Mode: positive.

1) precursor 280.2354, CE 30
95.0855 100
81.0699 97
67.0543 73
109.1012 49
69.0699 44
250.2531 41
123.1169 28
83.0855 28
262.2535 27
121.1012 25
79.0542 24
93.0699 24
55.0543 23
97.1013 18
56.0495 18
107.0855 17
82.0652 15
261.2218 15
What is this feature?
Composition C18H31O2+; not identified further. The selected precursor is its M+1 isotope peak. Confidence 0.98. The spectrum may be mixed. Eluted at 4.0 min.

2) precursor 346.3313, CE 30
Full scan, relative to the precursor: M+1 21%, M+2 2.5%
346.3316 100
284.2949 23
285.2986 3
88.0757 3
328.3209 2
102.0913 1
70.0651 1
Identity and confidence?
Tentatively 2-[2-(2-hydroxyethoxy)ethyl-tetradecylamino]ethanol, CCCCCCCCCCCCCCN(CCO)CCOCCO or a related isomer (C20H43NO3, [M+H]+). Confidence 0.53. Eluted at 3.9 min.
Assigned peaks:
- 346.3316: C20H44NO3+ precursor
- 328.3209: C20H42NO2+
- 284.2949: C18H38NO+
- 102.0913: C5H12NO+
- 88.0757: C4H10NO+
Ranked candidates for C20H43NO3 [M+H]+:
- 2-[2-(2-hydroxyethoxy)ethyl-tetradecylamino]ethanol, CCCCCCCCCCCCCCN(CCO)CCOCCO 0.53
- other 0.47

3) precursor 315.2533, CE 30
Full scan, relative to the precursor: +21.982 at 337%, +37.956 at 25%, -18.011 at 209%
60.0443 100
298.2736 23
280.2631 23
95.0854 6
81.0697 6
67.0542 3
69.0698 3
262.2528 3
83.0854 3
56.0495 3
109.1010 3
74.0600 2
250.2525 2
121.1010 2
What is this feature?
By mass alone: 95.0854 C7H11+, 81.0697 C6H9+, 60.0443 C2H6NO+. No confident formula. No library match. Eluted at 4.0 min.

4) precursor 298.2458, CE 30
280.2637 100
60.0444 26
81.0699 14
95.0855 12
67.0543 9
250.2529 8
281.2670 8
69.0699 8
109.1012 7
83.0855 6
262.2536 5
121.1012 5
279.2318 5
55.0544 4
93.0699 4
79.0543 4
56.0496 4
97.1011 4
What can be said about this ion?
Composition C18H33O3+; not identified further. The selected precursor is its M+1 isotope peak. The spectrum may be mixed. Eluted at 4.1 min.

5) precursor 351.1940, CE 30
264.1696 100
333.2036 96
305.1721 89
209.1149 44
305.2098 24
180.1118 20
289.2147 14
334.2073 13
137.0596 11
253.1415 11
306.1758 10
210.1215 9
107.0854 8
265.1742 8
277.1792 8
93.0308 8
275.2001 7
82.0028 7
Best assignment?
By mass alone: 107.0854 C8H11+. No confident formula. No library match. The spectrum may be mixed. Eluted at 4.0 min.

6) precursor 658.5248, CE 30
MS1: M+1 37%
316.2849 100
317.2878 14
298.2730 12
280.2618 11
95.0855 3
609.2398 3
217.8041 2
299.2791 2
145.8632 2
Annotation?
Probably HexCer 31:1;O2, C37H71NO8, as [M+H]+. Confidence 0.72. Eluted at 4.0 min.
Assigned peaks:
- 316.2849: C18H38NO3+
- 298.2730: C18H36NO2+

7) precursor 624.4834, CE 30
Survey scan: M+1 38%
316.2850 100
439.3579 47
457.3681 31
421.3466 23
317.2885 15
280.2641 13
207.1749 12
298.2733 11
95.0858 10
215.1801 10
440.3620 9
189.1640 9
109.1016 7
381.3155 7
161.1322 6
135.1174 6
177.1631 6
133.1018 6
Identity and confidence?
By mass alone: 161.1322 C12H17+, 135.1174 C10H15+, 133.1018 C10H13+, 109.1016 C8H13+, 95.0858 C7H11+. No confident formula. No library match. Eluted at 4.0 min.

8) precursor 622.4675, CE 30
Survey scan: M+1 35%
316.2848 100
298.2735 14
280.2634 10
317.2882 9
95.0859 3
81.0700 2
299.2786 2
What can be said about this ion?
Tentative composition C36H64NO7+. Confidence 0.73. Eluted at 4.0 min.
Assigned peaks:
- 316.2848: C18H38NO3+
- 298.2735: C18H36NO2+
- 280.2634: C18H34NO+

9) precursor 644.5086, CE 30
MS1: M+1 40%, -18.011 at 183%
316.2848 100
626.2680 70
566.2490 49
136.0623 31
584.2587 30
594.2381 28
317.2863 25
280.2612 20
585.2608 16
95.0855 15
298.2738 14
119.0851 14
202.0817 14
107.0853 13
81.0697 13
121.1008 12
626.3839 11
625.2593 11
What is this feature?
By mass alone: 121.1008 C9H13+, 119.0851 C9H11+, 107.0853 C8H11+, 95.0855 C7H11+, 81.0697 C6H9+. No confident formula. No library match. Eluted at 4.0 min.

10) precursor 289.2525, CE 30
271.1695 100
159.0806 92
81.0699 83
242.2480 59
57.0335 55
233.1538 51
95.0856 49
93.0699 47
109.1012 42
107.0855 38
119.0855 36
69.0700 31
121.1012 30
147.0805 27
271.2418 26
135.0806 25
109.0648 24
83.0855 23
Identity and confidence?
Ion C20H33O+, likely [M+H]+ of C20H32O; structure open. Confidence 0.76. The spectrum may be mixed. Eluted at 3.9 min.
Assigned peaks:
- 271.2418: C20H31+
- 147.0805: C10H11O+
- 135.0806: C9H11O+
- 121.1012: C9H13+
- 119.0855: C9H11+
- 109.1012: C8H13+
- 109.0648: C7H9O+
- 107.0855: C8H11+
- 95.0856: C7H11+
- 93.0699: C7H9+
- 83.0855: C6H11+
- 81.0699: C6H9+
- 69.0700: C5H9+
- 57.0335: C3H5O+

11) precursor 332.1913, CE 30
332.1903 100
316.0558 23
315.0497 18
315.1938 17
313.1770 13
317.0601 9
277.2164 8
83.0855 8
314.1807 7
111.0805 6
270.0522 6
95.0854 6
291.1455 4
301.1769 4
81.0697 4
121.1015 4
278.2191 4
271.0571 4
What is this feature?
By mass alone: 121.1015 C9H13+, 111.0805 C7H11O+, 95.0854 C7H11+, 83.0855 C6H11+, 81.0697 C6H9+. No confident formula. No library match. The spectrum may be mixed. Eluted at 3.9 min.

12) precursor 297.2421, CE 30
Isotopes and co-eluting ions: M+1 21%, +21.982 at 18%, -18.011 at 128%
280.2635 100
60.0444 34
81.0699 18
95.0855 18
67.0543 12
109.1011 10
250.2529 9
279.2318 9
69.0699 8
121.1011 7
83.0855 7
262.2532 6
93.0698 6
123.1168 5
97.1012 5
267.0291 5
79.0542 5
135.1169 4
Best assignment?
Composition C18H33O3+; not identified further. Some main peaks are unassigned, so the spectrum may be mixed. Eluted at 4.0 min.

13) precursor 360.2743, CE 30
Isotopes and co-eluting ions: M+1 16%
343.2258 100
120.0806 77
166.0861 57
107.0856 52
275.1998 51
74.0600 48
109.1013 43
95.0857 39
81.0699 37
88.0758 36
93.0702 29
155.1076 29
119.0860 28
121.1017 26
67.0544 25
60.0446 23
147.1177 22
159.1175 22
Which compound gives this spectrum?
Composition C19H38NO5+; not identified further. Confidence 0.99. Eluted at 4.0 min.
Assigned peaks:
- 275.1998: C18H27O2+
- 166.0861: C9H12NO2+
- 159.1175: C12H15+
- 155.1076: C9H15O2+
- 147.1177: C11H15+
- 121.1017: C9H13+
- 119.0860: C9H11+
- 109.1013: C8H13+
- 107.0856: C8H11+
- 95.0857: C7H11+
- 93.0702: C7H9+
- 81.0699: C6H9+
- 67.0544: C5H7+

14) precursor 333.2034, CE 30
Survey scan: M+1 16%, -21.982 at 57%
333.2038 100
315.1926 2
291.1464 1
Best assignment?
Tentative composition C18H30NaO4+. This scan alone may not settle the call. Confidence 0.79. Eluted at 4.0 min.
Assigned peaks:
- 333.2038: C18H30NaO4+ precursor
- 315.1926: C18H28NaO3+

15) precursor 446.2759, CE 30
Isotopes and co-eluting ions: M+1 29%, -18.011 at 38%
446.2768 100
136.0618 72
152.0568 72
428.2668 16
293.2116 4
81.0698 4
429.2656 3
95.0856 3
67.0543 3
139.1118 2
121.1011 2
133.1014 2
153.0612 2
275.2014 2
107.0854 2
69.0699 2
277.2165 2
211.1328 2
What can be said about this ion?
Precursor loses H2O to 428.2668. Formula candidates: C23H36N5O4+ 0.67. If right, neutral C23H35N5O4, [M+H]+. If C23H36N5O4+: peaks explained: 428.2668 C23H34N5O3+, 293.2116 C18H29O3+, 152.0568 C5H6N5O+, 136.0618 C5H6N5+, 95.0856 C7H11+, 81.0698 C6H9+. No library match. Eluted at 3.9 min.

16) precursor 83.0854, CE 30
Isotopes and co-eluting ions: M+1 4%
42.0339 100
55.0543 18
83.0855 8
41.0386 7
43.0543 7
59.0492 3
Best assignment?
Composition C6H11+; not identified further. May be an in-source fragment. Some main peaks are unassigned, so the spectrum may be mixed. Eluted at 4.1 min.

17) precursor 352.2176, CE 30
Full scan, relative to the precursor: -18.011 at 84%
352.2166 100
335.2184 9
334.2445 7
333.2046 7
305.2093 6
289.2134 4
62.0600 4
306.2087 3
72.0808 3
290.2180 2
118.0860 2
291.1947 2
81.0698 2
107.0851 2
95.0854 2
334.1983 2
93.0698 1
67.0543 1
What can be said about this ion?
Composition C18H32NaO5+; not identified further. The selected precursor is its M+1 isotope peak. Eluted at 4.0 min.

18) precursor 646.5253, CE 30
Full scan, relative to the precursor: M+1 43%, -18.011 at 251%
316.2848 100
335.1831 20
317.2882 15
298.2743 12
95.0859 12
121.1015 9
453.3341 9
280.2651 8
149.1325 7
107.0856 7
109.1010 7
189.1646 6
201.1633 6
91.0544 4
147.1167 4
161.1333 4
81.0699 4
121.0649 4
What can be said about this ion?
By mass alone: 149.1325 C11H17+, 121.1015 C9H13+, 109.1010 C8H13+, 107.0856 C8H11+, 95.0859 C7H11+. No confident formula. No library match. Eluted at 4.0 min.

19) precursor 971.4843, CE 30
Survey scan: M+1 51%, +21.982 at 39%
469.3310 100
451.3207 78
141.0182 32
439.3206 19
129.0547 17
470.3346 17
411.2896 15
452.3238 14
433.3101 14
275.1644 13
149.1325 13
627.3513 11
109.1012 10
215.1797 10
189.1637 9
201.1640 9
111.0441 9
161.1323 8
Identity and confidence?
Tentatively CC1OC(OC2C(OC3C(OC4CCC5(C)C(CCC6(C)C5CC=C5C7CC(C)(C(=O)O)CC(=O)C7(C)CCC56C)C4(C)CO)OC(C(=O)O)C(O)C3O)OC(CO)C(O)C2O)C(O)C(O)C1O or a related isomer (C48H74O20, [M+H]+). Confidence 0.50. Eluted at 4.1 min.
Assigned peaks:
- 627.3513: C36H51O9+
- 469.3310: C30H45O4+
- 451.3207: C30H43O3+
- 439.3206: C29H43O3+
- 433.3101: C30H41O2+
- 411.2896: C27H39O3+
- 275.1644: C17H23O3+
- 215.1797: C16H23+
- 201.1640: C15H21+
- 189.1637: C14H21+
- 161.1323: C12H17+
- 149.1325: C11H17+
- 141.0182: C6H5O4+
- 129.0547: C6H9O3+
- 111.0441: C6H7O2+
- 109.1012: C8H13+

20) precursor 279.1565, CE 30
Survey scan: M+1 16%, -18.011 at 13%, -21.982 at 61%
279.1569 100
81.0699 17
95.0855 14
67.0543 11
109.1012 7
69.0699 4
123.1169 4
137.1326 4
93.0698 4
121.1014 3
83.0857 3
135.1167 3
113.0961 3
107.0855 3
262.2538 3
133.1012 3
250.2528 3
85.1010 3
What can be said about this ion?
Tentative composition C14H24NaO4+. Confidence 0.59. Eluted at 4.0 min.
Assigned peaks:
- 279.1569: C14H24NaO4+ precursor
- 137.1326: C10H17+
- 135.1167: C10H15+
- 133.1012: C10H13+
- 123.1169: C9H15+
- 121.1014: C9H13+
- 113.0961: C7H13O+
- 109.1012: C8H13+
- 107.0855: C8H11+
- 95.0855: C7H11+
- 93.0698: C7H9+
- 85.1010: C6H13+
- 83.0857: C6H11+
- 81.0699: C6H9+
- 69.0699: C5H9+
- 67.0543: C5H7+

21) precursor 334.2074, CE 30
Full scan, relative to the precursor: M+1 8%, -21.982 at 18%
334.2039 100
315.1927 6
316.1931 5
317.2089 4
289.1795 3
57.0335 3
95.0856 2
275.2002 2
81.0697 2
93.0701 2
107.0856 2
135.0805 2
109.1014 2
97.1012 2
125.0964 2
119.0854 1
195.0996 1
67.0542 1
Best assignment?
Tentative composition C18H30NaO4+. The selected precursor is its M+1 isotope peak. Confidence 0.74. Eluted at 4.1 min.

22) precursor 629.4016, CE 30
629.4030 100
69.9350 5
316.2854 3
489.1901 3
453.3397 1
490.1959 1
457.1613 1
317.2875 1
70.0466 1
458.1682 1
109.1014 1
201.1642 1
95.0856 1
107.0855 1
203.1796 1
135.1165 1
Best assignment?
Composition C35H58NaO8+; not identified further. This ion alone may not settle the call. The spectrum may be mixed. Eluted at 4.0 min.

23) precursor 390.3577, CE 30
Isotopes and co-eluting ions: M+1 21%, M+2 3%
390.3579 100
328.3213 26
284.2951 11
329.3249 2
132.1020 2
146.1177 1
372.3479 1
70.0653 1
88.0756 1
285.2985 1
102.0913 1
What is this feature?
Tentatively CCCCCCCCCCCCCCN(CCOCCO)CCOCCO or a related isomer (C22H47NO4, [M+H]+). Confidence 0.52. Eluted at 3.9 min.
Assigned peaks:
- 390.3579: C22H48NO4+ precursor
- 372.3479: C22H46NO3+
- 328.3213: C20H42NO2+
- 284.2951: C18H38NO+
- 146.1177: C7H16NO2+
- 132.1020: C6H14NO2+
- 88.0756: C4H10NO+
- 70.0653: C4H8N+
Ranked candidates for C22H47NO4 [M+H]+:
- CCCCCCCCCCCCCCN(CCOCCO)CCOCCO 0.52
- other 0.48

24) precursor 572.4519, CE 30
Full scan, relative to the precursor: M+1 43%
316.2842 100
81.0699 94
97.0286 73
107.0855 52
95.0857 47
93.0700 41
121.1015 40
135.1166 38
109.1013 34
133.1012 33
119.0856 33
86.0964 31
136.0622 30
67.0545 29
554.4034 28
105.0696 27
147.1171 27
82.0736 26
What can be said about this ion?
Formula candidates: C32H62NO7+ 0.83. If C32H62NO7+: main product ions: 316.2842 C18H38NO3+, 147.1171 C11H15+, 135.1166 C10H15+, 133.1012 C10H13+, 121.1015 C9H13+, 119.0856 C9H11+, 109.1013 C8H13+, 107.0855 C8H11+, 105.0696 C8H9+, 97.0286 C5H5O2+, 95.0857 C7H11+, 93.0700 C7H9+, 81.0699 C6H9+, 67.0545 C5H7+. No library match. Eluted at 4.0 min.

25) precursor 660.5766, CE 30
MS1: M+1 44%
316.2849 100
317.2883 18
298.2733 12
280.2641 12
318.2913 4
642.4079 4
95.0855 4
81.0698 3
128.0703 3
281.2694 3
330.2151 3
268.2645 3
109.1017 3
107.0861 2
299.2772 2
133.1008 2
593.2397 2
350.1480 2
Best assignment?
Formula candidates: C38H78NO7+ 0.85. If C38H78NO7+: fragment formulas: 316.2849 C18H38NO3+, 298.2733 C18H36NO2+, 280.2641 C18H34NO+. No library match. Eluted at 4.0 min.

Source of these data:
Species: Medicago sativa (alfalfa silage)
Instrument: Thermo Orbitrap Exploris 120
Treatment: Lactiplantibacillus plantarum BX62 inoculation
Material: alfalfa silage
Method: positive mode
This injection: sample source: BX62 Silage; chromatography: Reversed phase; Phenomenex Kinetex HILIC (50 x 2.1 mm, 2.6 μm); factor: BX62 inoculation
Project: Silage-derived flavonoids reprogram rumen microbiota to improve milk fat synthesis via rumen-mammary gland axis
